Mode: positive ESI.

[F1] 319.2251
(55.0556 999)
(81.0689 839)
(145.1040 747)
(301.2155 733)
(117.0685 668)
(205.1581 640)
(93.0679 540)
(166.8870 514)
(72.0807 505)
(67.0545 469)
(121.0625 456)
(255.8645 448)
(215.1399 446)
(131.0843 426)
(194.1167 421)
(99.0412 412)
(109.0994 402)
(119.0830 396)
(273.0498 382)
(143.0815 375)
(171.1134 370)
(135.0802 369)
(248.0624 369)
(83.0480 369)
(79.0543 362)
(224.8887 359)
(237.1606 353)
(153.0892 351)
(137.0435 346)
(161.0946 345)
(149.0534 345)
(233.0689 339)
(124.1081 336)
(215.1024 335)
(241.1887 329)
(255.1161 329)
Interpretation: Best ion formula, uncertain: C20H31O3+. Some main peaks are unassigned, so the spectrum may be mixed.

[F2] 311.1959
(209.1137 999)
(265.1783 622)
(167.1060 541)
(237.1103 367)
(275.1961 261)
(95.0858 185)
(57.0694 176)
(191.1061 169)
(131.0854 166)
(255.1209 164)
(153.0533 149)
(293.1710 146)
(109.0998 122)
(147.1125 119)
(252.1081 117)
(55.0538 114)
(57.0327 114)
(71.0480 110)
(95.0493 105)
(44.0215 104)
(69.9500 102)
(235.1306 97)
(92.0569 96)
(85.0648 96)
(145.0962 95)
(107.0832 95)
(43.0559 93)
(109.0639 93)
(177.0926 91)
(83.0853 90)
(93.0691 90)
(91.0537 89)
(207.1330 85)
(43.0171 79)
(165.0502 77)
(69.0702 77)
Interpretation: Small ions: 147.1125 C6H15N2O2+, 145.0962 C6H13N2O2+, 131.0854 C10H11+, 95.0858 C7H11+, 95.0493 C6H7O+, 93.0691 C7H9+, 91.0537 C7H7+, 85.0648 C5H9O+, 83.0853 C6H11+, 69.0702 C5H9+, 57.0694 C4H9+, 55.0538 C4H7+, 43.0171 C2H3O+.

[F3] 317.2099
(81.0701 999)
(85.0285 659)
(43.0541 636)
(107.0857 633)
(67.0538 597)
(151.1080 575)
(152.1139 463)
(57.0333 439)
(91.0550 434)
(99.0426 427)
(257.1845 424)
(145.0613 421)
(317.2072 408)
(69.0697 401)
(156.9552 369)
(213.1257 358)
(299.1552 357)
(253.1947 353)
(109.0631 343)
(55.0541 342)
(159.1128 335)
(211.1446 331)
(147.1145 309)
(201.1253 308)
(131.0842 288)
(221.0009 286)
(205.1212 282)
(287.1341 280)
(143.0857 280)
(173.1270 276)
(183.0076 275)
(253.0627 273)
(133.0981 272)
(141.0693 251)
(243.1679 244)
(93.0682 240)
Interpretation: The ion is C20H29O3+.

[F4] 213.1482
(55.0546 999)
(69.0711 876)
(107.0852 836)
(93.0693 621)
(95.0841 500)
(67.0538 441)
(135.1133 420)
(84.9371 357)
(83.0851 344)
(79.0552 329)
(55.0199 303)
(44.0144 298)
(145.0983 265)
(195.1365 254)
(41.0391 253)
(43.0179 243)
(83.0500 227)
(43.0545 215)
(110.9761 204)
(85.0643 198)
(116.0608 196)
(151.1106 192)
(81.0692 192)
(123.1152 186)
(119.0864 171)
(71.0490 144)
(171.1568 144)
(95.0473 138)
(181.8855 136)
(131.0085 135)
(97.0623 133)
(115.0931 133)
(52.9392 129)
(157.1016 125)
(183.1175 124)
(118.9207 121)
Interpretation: The ion is C12H21O3+.

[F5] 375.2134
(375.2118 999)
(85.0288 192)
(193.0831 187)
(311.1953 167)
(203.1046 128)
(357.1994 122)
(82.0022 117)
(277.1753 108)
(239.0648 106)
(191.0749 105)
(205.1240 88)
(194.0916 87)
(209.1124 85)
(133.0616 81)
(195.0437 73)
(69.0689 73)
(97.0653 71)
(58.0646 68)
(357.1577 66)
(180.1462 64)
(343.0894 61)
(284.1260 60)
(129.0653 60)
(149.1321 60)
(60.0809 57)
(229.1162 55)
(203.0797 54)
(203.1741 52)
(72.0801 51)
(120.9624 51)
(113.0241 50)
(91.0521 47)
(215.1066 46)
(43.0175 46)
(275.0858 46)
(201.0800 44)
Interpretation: Likely formula C20H32O5 ([M+Na]+, ion C20H32NaO5+).

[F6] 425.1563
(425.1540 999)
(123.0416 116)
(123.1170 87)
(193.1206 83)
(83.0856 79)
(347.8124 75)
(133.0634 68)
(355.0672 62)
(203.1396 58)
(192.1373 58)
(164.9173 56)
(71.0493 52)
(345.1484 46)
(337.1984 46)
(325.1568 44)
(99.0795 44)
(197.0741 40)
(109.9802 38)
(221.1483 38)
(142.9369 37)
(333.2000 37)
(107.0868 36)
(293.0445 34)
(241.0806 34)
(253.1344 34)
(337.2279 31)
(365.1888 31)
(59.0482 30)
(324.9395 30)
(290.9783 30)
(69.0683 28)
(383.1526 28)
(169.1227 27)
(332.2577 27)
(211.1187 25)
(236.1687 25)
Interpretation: Small ions: 123.1170 C9H15+, 83.0856 C6H11+, 71.0493 C4H7O+.

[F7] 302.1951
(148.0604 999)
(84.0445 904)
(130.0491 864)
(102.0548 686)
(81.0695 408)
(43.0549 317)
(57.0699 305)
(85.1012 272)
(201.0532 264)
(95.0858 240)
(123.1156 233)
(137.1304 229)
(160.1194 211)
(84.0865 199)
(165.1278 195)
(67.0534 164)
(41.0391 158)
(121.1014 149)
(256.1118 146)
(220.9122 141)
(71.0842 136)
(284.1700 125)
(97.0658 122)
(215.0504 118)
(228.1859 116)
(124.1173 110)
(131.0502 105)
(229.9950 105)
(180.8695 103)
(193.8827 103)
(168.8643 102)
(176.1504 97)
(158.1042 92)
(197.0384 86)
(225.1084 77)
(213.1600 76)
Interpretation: Likely Glu-C10:0, CCCCCCCCCC(=O)NC(CCC(=O)O)C(=O)O (C15H27NO5, [M+H]+).
Peak assignments: 41.0391: C3H5+; 43.0549: C3H7+; 57.0699: C4H9+ (piece *CCCC); 67.0534: C5H7+; 81.0695: C6H9+; 84.0445: C4H6NO+; 85.1012: C6H13+ (piece *CCCCCC); 95.0858: C7H11+; 102.0548: C4H8NO2+; 121.1014: C9H13+; 123.1156: C9H15+; 130.0491: C5H8NO3+; 148.0604: C5H10NO4+ (piece *NC(CCC(=O)O)C(=O)O); 165.1278: C11H17O+
Ranked candidates for C15H27NO5 [M+H]+: Glu-C10:0, CCCCCCCCCC(=O)NC(CCC(=O)O)C(=O)O, p=84%; something else, p=16%

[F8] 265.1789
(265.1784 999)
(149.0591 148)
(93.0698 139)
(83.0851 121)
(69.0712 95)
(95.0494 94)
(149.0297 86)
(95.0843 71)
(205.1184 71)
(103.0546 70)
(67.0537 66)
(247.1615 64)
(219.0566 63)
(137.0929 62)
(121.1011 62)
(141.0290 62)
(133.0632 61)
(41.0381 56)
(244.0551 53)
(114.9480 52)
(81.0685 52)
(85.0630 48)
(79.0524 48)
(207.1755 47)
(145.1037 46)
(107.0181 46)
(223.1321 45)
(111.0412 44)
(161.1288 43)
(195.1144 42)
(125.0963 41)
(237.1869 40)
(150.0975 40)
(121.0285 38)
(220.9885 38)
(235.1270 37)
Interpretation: The ion is C16H25O3+.

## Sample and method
Species: Homo sapiens
Mass spectrometer: 6545 Q-TOF LC/MS
Study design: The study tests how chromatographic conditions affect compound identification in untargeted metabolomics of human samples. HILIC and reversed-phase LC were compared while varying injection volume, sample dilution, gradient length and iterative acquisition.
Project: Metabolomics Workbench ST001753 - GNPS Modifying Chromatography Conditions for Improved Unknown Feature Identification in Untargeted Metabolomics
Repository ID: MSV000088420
